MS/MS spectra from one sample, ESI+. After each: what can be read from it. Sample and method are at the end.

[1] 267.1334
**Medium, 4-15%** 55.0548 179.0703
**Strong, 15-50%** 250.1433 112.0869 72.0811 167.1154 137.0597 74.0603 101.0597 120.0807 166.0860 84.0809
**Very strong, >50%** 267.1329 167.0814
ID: [M+H]+ of C13H18N2O4; a weak lead is H-Thr-Phe-OH, CC(O)C(N)C(=O)NC(Cc1ccccc1)C(=O)O or something close to it. RT = 59 s.
Structure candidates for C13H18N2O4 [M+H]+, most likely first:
- H-Thr-Phe-OH, CC(O)C(N)C(=O)NC(Cc1ccccc1)C(=O)O (24%)
- something else (76%)

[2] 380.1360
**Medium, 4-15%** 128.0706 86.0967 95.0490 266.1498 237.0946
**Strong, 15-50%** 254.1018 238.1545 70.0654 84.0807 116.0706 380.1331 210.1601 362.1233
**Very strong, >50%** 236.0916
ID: Candidate ion formulas, none certain: C18H23ClN3O4+ (score 0.12, explains 87%). By mass alone: 116.0706 C5H10NO2+, 84.0807 C5H10N+, 70.0654 C4H8N+. Possible markers: 84.0807 (lysine or pipecolate immonium), 70.0654 (proline immonium). RT = 60 s

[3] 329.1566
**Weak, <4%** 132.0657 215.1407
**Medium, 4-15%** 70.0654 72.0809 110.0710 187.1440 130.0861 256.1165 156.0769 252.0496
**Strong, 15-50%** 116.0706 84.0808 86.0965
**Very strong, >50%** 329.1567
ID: Candidate ion formulas, none certain: C12H21N6O5+ (score 0.67, explains 88%). The first would be C12H20N6O5 as [M+H]+. By mass alone: 116.0706 C5H10NO2+, 86.0965 C5H12N+, 84.0808 C5H10N+. Possible markers: 86.0965 (leucine or isoleucine immonium), 84.0808 (lysine or pipecolate immonium). RT = 60 s

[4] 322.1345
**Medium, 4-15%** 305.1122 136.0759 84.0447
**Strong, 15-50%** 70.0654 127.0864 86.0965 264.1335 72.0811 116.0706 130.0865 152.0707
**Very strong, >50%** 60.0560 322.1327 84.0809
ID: Candidate ion formulas, none certain: C16H18F2N3O2+ (score 0.25, explains 93%). By mass alone: 86.0965 C5H12N+, 84.0809 C5H10N+, 70.0654 C4H8N+. Possible markers: 86.0965 (leucine or isoleucine immonium), 84.0809 (lysine or pipecolate immonium), 70.0654 (proline immonium). RT = 60 s

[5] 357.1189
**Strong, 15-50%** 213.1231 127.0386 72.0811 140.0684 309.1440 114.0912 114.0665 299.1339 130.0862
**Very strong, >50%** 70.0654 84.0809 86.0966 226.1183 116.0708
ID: By mass alone: 86.0966 C5H12N+, 84.0809 C5H10N+, 70.0654 C4H8N+. Possible markers: 86.0966 (leucine or isoleucine immonium), 84.0809 (lysine or pipecolate immonium), 70.0654 (proline immonium). RT = 60 s

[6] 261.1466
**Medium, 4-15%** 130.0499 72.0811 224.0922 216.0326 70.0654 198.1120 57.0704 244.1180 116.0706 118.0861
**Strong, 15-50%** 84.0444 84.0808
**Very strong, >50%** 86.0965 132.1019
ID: By mass alone: 86.0965 C5H12N+, 84.0808 C5H10N+, 84.0444 C4H6NO+. Possible markers: 86.0965 (leucine or isoleucine immonium), 84.0808 (lysine or pipecolate immonium), 84.0444 (glutamate or glutamine fragment). RT = 61 s

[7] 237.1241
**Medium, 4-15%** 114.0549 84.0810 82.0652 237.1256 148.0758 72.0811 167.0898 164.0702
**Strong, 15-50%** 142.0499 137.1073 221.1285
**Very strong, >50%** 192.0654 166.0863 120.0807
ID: [M+H]+ of C12H16N2O3; a weak lead is Ala-phe, CC(N)C(=O)NC(Cc1ccccc1)C(=O)O or something close to it. Class: Carboxylic acids and derivatives. RT = 62 s.
Structure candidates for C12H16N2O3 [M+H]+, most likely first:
- Ala-phe, CC(N)C(=O)NC(Cc1ccccc1)C(=O)O (10%)
- something else (90%)

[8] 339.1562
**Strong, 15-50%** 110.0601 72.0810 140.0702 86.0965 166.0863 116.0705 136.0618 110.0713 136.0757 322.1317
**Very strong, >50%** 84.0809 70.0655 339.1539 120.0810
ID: Best ion formula, uncertain: C16H23N2O6+. This scan alone may not settle the call. RT = 62 s

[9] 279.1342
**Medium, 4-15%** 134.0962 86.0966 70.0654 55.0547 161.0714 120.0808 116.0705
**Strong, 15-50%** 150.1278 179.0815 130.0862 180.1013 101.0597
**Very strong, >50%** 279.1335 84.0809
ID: Best ion formula, uncertain: C14H19N2O4+. Class: Carboxylic acids and derivatives. This scan alone may not settle the call. RT = 62 s

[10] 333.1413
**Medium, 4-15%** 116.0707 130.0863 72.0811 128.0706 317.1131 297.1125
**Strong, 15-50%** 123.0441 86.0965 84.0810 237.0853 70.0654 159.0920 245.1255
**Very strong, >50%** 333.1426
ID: Best ion formula, uncertain: C15H22N2NaO5+. Another ion of the same compound would help confirm this. RT = 63 s

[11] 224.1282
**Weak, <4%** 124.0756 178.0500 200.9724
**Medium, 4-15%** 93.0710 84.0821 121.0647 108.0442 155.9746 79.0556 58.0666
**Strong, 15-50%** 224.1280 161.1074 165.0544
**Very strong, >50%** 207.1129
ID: Best ion formula, uncertain: C12H18NO3+. This scan alone may not settle the call. Much of the strong signal is not assigned to this ion. RT = 63 s

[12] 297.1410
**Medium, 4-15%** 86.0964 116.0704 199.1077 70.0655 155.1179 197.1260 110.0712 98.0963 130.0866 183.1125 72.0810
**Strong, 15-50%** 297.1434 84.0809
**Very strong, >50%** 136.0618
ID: By mass alone: 116.0704 C5H10NO2+, 86.0964 C5H12N+, 84.0809 C5H10N+. Possible markers: 84.0809 (lysine or pipecolate immonium). RT = 63 s

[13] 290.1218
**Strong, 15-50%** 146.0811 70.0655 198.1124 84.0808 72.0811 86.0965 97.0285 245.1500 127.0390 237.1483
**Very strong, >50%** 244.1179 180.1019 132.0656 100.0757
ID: Likely formula C12H19NO7 ([M+H]+, ion C12H20NO7+). This scan alone may not settle the call. RT = 64 s

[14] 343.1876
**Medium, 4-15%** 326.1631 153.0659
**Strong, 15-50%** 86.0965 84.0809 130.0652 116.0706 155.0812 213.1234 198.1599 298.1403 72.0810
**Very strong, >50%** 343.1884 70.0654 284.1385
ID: Likely formula C17H22N6O2 ([M+H]+, ion C17H23N6O2+). This scan alone may not settle the call. RT = 64 s.
Structure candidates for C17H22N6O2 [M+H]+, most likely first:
- NC(N)=NCCCC1NC(=O)C(Cc2c[nH]c3ccccc23)NC1=O (40%)
- something else (60%)

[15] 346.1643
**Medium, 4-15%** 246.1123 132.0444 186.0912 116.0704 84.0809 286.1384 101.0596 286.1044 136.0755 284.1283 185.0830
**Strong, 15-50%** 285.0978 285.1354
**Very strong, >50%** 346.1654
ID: Candidate ion formulas, none certain: C19H24NO5+ (score 0.76, explains 85%). By mass alone: 116.0704 C5H10NO2+, 84.0809 C5H10N+. Possible markers: 84.0809 (lysine or pipecolate immonium). RT = 65 s

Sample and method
Organism or sample type: Mus musculus
MS platform: Q Exactive
Study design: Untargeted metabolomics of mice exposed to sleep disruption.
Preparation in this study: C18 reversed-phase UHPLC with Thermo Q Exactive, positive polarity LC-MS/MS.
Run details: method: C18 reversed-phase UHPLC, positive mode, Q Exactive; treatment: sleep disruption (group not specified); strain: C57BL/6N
Project: ONR MouseStudy
Accession: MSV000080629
